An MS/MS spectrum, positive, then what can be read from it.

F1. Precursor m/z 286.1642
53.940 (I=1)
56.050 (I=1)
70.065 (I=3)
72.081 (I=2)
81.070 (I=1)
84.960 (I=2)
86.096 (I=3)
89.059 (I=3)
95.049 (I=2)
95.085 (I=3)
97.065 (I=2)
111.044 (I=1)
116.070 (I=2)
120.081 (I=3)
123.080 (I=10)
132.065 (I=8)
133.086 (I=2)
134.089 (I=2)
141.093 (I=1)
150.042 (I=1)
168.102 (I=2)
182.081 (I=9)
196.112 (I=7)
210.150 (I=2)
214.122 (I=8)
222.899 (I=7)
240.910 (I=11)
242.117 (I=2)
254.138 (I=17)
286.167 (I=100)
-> Tentative composition C14H24NO5+. (p = 0.65). RT = 2.1 min.
Assigned peaks: 286.167 = C14H24NO5+ precursor; 254.138 = C13H20NO4+ (CH4O lost); 214.122 = C14H16NO+ (H8O4 lost); 210.150 = C12H20NO2+ (C2H4O3 lost); 196.112 = C14H14N+ (H10O5 lost); 182.081 = C9H12NO3+; 168.102 = C9H14NO2+; 133.086 = C6H13O3+; 132.065 = C5H10NO3+; 123.080 = C8H11O+; 120.081 = C8H10N+; 116.070 = C5H10NO2+; 111.044 = C6H7O2+; 97.065 = C6H9O+; 95.085 = C7H11+; 95.049 = C6H7O+; 89.059 = C4H9O2+; 86.096 = C5H12N+; 81.070 = C6H9+; 72.081 = C4H10N+; 70.065 = C4H8N+; 56.050 = C3H6N+

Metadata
Source given for the study: environmental samples
MS platform: Q Exactive
Preparation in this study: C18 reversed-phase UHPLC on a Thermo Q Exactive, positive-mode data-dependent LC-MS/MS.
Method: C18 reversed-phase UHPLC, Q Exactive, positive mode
Study: EMP 500 Metabolomics
